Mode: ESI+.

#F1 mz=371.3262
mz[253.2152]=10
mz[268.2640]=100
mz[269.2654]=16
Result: Best ion formula, uncertain: C21H43N2O3+. Confidence 0.77. Retention time: 6.9 min.
Assigned peaks: 268.2640 C17H34NO+ | 253.2152 C16H29O2+

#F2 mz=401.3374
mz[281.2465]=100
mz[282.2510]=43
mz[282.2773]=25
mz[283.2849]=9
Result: Likely formula C22H44N2O4 ([M+H]+, ion C22H45N2O4+). Confidence 0.72. Retention time: 7.6 min.
Chance of each structure for C22H44N2O4 [M+H]+: CCCCCCCCCCCCCCCC(=O)NCCN(CCO)CC(=O)O: 0.46 | something else: 0.54
Assigned peaks: 282.2773 C18H36NO+ | 281.2465 C18H33O2+

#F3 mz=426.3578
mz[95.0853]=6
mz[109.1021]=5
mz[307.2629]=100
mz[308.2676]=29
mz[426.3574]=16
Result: Tentative formulas, best first: C25H48NO4+ (75% of fragment height). Top candidate: [M+H]+ of C25H47NO4. If C25H48NO4+: peaks explained: 307.2629 C20H35O2+, 109.1021 C8H13+, 95.0853 C7H11+. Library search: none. Retention time: 7.8 min.

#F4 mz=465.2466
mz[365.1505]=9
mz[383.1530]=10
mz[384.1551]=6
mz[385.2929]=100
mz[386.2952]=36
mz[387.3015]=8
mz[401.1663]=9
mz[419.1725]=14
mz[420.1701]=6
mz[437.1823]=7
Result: Tentatively CCCCCCCCCCCCOCCOCCOCCOCCOS(=O)(=O)O or a related isomer (C20H42O8S, [M+Na]+). Confidence 0.66. Retention time: 7.9 min.
Chance of each structure for C20H42O8S [M+Na]+: CCCCCCCCCCCCOCCOCCOCCOCCOS(=O)(=O)O: 0.66 | something else: 0.34
Assigned peaks: 385.2929 C20H42NaO5+

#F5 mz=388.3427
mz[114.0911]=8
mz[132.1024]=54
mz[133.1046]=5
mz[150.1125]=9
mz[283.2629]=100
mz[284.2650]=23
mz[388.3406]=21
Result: Likely 2-[bis(2-hydroxyethyl)amino]ethyl hexadecanoate, CCCCCCCCCCCCCCCC(=O)OCCN(CCO)CCO or a close isomer (C22H45NO4, [M+H]+). Likely class: Fatty Acyls. Confidence 0.71. Retention time: 8.0 min.
Chance of each structure for C22H45NO4 [M+H]+: 2-[bis(2-hydroxyethyl)amino]ethyl hexadecanoate, CCCCCCCCCCCCCCCC(=O)OCCN(CCO)CCO: 0.71 | something else: 0.29
Assigned peaks: 388.3406 C22H46NO4+ (precursor) | 283.2629 C18H35O2+ | 150.1125 C6H16NO3+ | 132.1024 C6H14NO2+ | 114.0911 C6H12NO+

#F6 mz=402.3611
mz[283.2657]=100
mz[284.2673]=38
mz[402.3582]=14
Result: Best ion formula, uncertain: C23H48NO4+. Confidence 0.63. Retention time: 8.1 min.
Chance of each structure for C23H48NO4 [M]+: 2-hexadecanoyloxyethyl-bis(2-hydroxyethyl)-methylazanium, CCCCCCCCCCCCCCCC(=O)OCC[N+](C)(CCO)CCO: 0.47 | something else: 0.53
Assigned peaks: 402.3582 C23H48NO4+ (precursor) | 283.2657 C18H35O2+

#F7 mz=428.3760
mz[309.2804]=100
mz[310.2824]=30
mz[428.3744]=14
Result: Tentatively CCCCCCCCC=CCCCCCCCC(=O)OCC[N+](C)(CCO)CCO or a related isomer (C25H50NO4, [M]+). Confidence 0.59. Retention time: 8.2 min.
Chance of each structure for C25H50NO4 [M]+: CCCCCCCCC=CCCCCCCCC(=O)OCC[N+](C)(CCO)CCO: 0.59 | something else: 0.41
Assigned peaks: 428.3744 C25H50NO4+ (precursor) | 309.2804 C20H37O2+

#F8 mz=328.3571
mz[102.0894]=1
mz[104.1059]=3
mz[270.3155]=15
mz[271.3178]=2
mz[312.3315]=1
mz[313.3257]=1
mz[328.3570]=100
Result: Likely formula C21H46NO ([M]+, ion C21H46NO+). Likely class: Organonitrogen compounds. Confidence 0.93. Retention time: 8.2 min.
Chance of each structure for C21H46NO [M]+: hexadecyl-(3-hydroxypropyl)-dimethylazanium, CCCCCCCCCCCCCCCC[N+](C)(C)CCCO: 0.17 | hexadecyl-(2-methoxyethyl)-dimethylazanium, CCCCCCCCCCCCCCCC[N+](C)(C)CCOC: 0.04 | something else: 0.79
Assigned peaks: 328.3570 C21H46NO+ (precursor) | 270.3155 C18H40N+ | 104.1059 C5H14NO+ | 102.0894 C5H12NO+

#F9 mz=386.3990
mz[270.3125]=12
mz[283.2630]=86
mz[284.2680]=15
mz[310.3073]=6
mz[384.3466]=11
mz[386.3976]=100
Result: Best ion formula, uncertain: C24H52NO2+. Retention time: 8.5 min.

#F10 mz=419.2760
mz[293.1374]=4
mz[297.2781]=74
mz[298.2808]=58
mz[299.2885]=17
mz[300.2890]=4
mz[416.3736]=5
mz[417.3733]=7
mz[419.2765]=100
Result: Best ion formula, uncertain: C23H40NaO5+. Another ion of the same compound would help confirm this. Retention time: 8.5 min.

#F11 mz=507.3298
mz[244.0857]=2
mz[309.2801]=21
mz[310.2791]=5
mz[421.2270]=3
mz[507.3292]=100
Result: [M+H]+ of C29H46O7, probably CCCCCCCC(=O)OC1CCC2(C)OC2C(O)C2=C(C)C(=O)OC2(OC)CC(C)=CCCC1C. A better scan would help confirm this. Confidence 0.71. Retention time: 8.5 min.
Chance of each structure for C29H46O7 [M+H]+: CCCCCCCC(=O)OC1CCC2(C)OC2C(O)C2=C(C)C(=O)OC2(OC)CC(C)=CCCC1C: 0.71 | something else: 0.29
Assigned peaks: 507.3292 C29H47O7+ (precursor) | 309.2801 C20H37O2+

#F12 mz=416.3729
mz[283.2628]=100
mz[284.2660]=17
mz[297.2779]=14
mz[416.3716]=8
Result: Best ion formula, uncertain: C24H50NO4+. Confidence 0.71. Retention time: 8.5 min.
Assigned peaks: 416.3716 C24H50NO4+ (precursor) | 297.2779 C19H37O2+ | 283.2628 C18H35O2+

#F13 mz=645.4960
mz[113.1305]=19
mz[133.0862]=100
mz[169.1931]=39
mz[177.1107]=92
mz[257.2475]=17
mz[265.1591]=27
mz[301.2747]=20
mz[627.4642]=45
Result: Fragments with one fitting formula: 169.1931 C12H25+, 113.1305 C8H17+. Tentative formulas, best first: C35H70N2O6P+ (100% of fragment height). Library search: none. Retention time: 8.6 min.

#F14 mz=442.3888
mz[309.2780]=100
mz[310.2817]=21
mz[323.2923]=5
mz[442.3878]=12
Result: Best ion formula, uncertain: C26H52NO4+. A better scan would help confirm this. Confidence 0.87. Retention time: 8.7 min.
Assigned peaks: 442.3878 C26H52NO4+ (precursor) | 323.2923 C21H39O2+ | 309.2780 C20H37O2+

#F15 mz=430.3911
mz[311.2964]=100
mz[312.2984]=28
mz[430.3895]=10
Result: Tentatively bis(2-hydroxyethyl)-methyl-(2-octadecanoyloxyethyl)azanium, CCCCCCCCCCCCCCCCCC(=O)OCC[N+](C)(CCO)CCO or a related isomer (C25H52NO4, [M]+). Confidence 0.62. Retention time: 8.8 min.
Chance of each structure: bis(2-hydroxyethyl)-methyl-(2-octadecanoyloxyethyl)azanium, CCCCCCCCCCCCCCCCCC(=O)OCC[N+](C)(CCO)CCO as [M]+: 0.62 | 2-(2-prop-2-enoxyethoxy)ethyl octadecanoate, C=CCOCCOCCOC(=O)CCCCCCCCCCCCCCCCC as [M+NH4]+: 0.04 | 2-[2-[2-(methylamino)ethoxy]ethoxy]ethyl octadecanoate, CCCCCCCCCCCCCCCCCC(=O)OCCOCCOCCNC as [M+H]+: 0.03 | something else: 0.31
Assigned peaks: 430.3895 C25H52NO4+ (precursor) | 311.2964 C20H39O2+

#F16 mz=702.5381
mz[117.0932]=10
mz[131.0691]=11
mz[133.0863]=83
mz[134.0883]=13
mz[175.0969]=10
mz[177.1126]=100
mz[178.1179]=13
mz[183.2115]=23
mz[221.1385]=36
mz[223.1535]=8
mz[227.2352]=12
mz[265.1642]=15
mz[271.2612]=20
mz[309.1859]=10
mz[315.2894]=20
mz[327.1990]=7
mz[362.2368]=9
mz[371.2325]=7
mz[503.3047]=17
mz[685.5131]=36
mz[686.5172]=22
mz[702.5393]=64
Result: Likely formula C35H72O12 ([M+NH4]+, ion C35H76NO12+). Likely class: Organooxygen compounds. Confidence 0.80. Retention time: 9.0 min.
Chance of each structure for C35H72O12 [M+NH4]+: CCCCCCCCCCCCCOCCOCCOCCOCCOCCOCCOCCOCCOCCOCCOCCO: 0.32 | CC(C)CCCCCCCCCCOCCOCCOCCOCCOCCOCCOCCOCCOCCOCCOCCO: 0.04 | something else: 0.64
Assigned peaks: 702.5393 C35H76NO12+ (precursor) | 685.5131 C35H73O12+ | 503.3047 C22H47O12+ | 315.2894 C19H39O3+ | 309.1859 C21H25O2+ | 271.2612 C17H35O2+ | 265.1642 C12H25O6+ | 227.2352 C15H31O+ | 223.1535 C10H23O5+ | 221.1385 C10H21O5+ | 183.2115 C13H27+ | 175.0969 C8H15O4+ | 131.0691 C6H11O3+

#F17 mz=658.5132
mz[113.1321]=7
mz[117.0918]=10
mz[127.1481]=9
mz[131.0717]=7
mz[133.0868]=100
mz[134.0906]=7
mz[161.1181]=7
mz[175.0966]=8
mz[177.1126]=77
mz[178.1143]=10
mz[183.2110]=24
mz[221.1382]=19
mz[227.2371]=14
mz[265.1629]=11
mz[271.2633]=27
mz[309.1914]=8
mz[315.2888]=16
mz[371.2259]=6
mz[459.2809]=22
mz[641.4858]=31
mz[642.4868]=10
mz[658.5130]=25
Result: Tentatively C13-Alcohol-10-ethoxylate, CCCCCCCCCCCCCOCCOCCOCCOCCOCCOCCOCCOCCOCCOCCO or a related isomer (C33H68O11, [M+NH4]+). Likely class: Organooxygen compounds. Confidence 0.52. Retention time: 9.0 min.
Chance of each structure for C33H68O11 [M+NH4]+: C13-Alcohol-10-ethoxylate, CCCCCCCCCCCCCOCCOCCOCCOCCOCCOCCOCCOCCOCCOCCO: 0.41 | CC(C)CCCCCCCCCCOCCOCCOCCOCCOCCOCCOCCOCCOCCOCCO: 0.04 | something else: 0.55
Assigned peaks: 658.5130 C33H72NO11+ (precursor) | 641.4858 C33H69O11+ | 459.2809 C20H43O11+ | 371.2259 C16H35O9+ | 315.2888 C19H39O3+ | 309.1914 C14H29O7+ | 271.2633 C17H35O2+ | 265.1629 C12H25O6+ | 227.2371 C15H31O+ | 221.1382 C10H21O5+ | 183.2110 C13H27+ | 175.0966 C8H15O4+ | 161.1181 C8H17O3+ | 131.0717 C6H11O3+ | 127.1481 C9H19+ | 117.0918 C6H13O2+ | 113.1321 C8H17+

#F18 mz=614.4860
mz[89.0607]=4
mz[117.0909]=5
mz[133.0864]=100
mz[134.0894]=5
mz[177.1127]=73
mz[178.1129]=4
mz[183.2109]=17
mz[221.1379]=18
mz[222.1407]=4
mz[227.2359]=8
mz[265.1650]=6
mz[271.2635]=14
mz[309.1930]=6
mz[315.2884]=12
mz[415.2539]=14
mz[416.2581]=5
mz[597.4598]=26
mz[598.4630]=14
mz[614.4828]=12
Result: Tentatively CCCCCCCCCCCCCOCCOCCOCCOCCOCCOCCOCCOCCOCCO or a related isomer (C31H64O10, [M+NH4]+). Confidence 0.51. Retention time: 9.0 min.
Chance of each structure for C31H64O10 [M+NH4]+: CCCCCCCCCCCCCOCCOCCOCCOCCOCCOCCOCCOCCOCCO: 0.37 | CC(C)CCCCCCCCCCOCCOCCOCCOCCOCCOCCOCCOCCOCCO: 0.06 | CCCCCCCCCCC(C)COCCOCCOCCOCCOCCOCCOCCOCCOCCO: 0.04 | something else: 0.53
Assigned peaks: 614.4828 C31H68NO10+ (precursor) | 597.4598 C31H65O10+ | 415.2539 C18H39O10+ | 315.2884 C19H39O3+ | 271.2635 C17H35O2+ | 265.1650 C12H25O6+ | 227.2359 C15H31O+ | 221.1379 C10H21O5+ | 183.2109 C13H27+ | 117.0909 C6H13O2+ | 89.0607 C4H9O2+

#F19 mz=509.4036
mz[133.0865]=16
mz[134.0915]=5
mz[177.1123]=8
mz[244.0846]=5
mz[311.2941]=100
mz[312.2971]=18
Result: Best ion formula, uncertain: C27H57O8+. Another ion of the same compound would help confirm this. Much of the strong signal is not assigned to this ion. Retention time: 9.1 min.

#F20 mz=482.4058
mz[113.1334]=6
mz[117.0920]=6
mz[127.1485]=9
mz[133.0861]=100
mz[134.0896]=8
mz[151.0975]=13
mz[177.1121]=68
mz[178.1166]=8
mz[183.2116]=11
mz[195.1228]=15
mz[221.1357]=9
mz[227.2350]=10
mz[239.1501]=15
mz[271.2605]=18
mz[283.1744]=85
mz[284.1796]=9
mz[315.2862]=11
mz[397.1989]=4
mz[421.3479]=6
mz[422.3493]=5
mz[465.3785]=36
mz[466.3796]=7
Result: Likely formula C25H52O7 ([M+NH4]+, ion C25H56NO7+). Confidence 0.86. Retention time: 9.1 min.
Chance of each structure for C25H52O7 [M+NH4]+: CCCCCCCCCCCCCOCCOCCOCCOCCOCCOCCO: 0.24 | CCCCCCCCCCCC(C)OCCOCCOCCOCCOCCOCCO (in silico): 0.08 | something else: 0.68
Assigned peaks: 465.3785 C25H53O7+ | 422.3493 C22H48NO6+ | 421.3479 C23H49O6+ | 283.1744 C12H27O7+ | 239.1501 C10H23O6+ | 227.2350 C15H31O+ | 195.1228 C8H19O5+ | 183.2116 C13H27+ | 151.0975 C6H15O4+ | 127.1485 C9H19+ | 117.0920 C6H13O2+ | 113.1334 C8H17+

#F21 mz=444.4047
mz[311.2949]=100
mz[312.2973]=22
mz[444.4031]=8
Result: Best ion formula, uncertain: C26H54NO4+. Confidence 0.68. Retention time: 9.3 min.
Chance of each structure for C26H54NO4 [M]+: CCCCCCCCCCCCCCCCCC(=O)OCC[N+](C)(C)CCOCCO (in silico): 0.11 | something else: 0.89
Assigned peaks: 444.4031 C26H54NO4+ (precursor) | 311.2949 C20H39O2+

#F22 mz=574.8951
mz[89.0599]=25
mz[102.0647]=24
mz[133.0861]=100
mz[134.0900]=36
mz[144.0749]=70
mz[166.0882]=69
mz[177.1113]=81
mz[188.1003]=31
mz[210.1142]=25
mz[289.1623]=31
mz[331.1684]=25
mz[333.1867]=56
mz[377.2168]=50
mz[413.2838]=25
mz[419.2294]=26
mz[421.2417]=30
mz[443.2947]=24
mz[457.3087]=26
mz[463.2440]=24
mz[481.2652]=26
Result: Fragments with one fitting formula: 144.0749 C5H10N3O2+, 89.0599 C4H9O2+. Commonly read as 89.0599 (polyethylene glycol unit), though other structures fit. No formula scored well. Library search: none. Retention time: 9.6 min.

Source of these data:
Organism listed for the study: Homo sapiens
Mass spectrometer: maXis
Material: child mattress dust
Health: no asthma
Title: Mattress Dust
